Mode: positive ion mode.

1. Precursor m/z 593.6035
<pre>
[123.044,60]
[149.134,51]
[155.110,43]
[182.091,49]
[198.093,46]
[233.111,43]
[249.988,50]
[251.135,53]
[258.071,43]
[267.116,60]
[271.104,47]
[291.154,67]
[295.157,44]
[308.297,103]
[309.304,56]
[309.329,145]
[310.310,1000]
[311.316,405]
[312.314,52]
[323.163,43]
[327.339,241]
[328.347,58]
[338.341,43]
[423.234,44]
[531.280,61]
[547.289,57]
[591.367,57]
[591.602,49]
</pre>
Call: Best ion formula, uncertain: C38H77N2O2+. This scan alone may not settle the call. (p = 0.67). It comes off at 1188 s.
Ranked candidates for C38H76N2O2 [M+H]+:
  CCCCCCCCCCCCCCCCCC(=O)NCCNC(=O)CCCCCCCCCCCCCCCCC (0.46)
  none of these (0.54)
Annotated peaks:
  123.044 = C7H7O2+
  149.134 = C11H17+
  308.297 = C20H38NO+
  309.329 = C20H41N2+
  310.310 = C20H40NO+
  327.339 = C20H43N2O+
  338.341 = C22H44NO+

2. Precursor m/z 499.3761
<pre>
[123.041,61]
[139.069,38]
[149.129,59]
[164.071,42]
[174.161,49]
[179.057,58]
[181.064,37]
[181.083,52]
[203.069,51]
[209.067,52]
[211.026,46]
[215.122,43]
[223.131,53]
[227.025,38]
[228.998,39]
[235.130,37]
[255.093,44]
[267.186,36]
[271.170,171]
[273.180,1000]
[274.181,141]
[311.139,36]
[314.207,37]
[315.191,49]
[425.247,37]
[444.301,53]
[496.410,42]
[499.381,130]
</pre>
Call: Ranked ion formulas (unconfirmed): C27H51N2O6+ (score 0.16, explains 85%). It comes off at 834 s.

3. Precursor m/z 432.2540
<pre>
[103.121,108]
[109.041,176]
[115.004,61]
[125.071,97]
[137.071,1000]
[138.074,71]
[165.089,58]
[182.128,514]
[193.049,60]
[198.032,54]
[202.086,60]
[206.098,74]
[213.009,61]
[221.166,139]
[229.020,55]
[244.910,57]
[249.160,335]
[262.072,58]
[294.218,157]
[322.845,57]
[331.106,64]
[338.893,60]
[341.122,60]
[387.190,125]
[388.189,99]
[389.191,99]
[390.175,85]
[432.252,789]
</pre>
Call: Fragments with one fitting formula: 103.121 C5H15N2+. Ranked ion formulas (unconfirmed): C20H38N3O5S+ (score 0.11, explains 81%). It comes off at 1084 s.

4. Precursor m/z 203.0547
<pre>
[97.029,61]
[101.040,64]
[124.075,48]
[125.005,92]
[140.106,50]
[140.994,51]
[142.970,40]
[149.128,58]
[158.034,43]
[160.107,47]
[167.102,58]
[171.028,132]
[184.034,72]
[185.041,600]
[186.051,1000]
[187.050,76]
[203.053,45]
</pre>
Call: Likely Diphenylsulfoxide, [O-][S+](c1ccccc1)c1ccccc1 (C12H10OS, [M+H]+). Class: Benzene and substituted derivatives. This scan alone may not settle the call. (p = 0.71). It comes off at 1130 s.
Ranked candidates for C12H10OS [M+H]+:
  Diphenylsulfoxide, [O-][S+](c1ccccc1)c1ccccc1 (0.71)
  none of these (0.29)
Annotated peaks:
  101.040 = C8H5+
  125.005 = C6H5OS+ from *[S+]([O-])c1ccccc1
  171.028 = C11H7S+
  185.041 = C12H9S+
  203.053 = precursor

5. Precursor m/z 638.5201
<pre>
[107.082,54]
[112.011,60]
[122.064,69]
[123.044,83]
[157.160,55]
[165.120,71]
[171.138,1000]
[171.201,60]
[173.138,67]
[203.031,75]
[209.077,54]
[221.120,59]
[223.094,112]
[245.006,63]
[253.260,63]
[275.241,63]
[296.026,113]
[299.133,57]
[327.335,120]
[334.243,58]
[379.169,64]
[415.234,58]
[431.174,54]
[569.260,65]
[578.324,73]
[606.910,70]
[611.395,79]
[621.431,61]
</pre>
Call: Best ion formula, uncertain: C34H72NO9+. (p = 0.60). It comes off at 806 s.
Annotated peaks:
  123.044 = C7H7O2+
  157.160 = C10H21O+
  171.138 = C10H19O2+
  299.133 = C11H23O9+

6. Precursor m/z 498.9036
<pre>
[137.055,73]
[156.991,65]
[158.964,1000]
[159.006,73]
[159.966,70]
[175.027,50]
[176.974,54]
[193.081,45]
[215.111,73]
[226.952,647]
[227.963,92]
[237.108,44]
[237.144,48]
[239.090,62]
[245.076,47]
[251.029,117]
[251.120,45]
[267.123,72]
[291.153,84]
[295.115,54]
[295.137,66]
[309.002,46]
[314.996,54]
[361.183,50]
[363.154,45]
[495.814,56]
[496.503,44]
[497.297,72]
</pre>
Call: Likely inorganic or metal-containing ion. This scan alone may not settle the call. (p = 0.69). It comes off at 847 s.

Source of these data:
Organism listed for the study: Colostethus panamansis
Instrument: maXis
Sample: setting: ventral skin; extract: ethyl acetate; medium: R2A broth
Project: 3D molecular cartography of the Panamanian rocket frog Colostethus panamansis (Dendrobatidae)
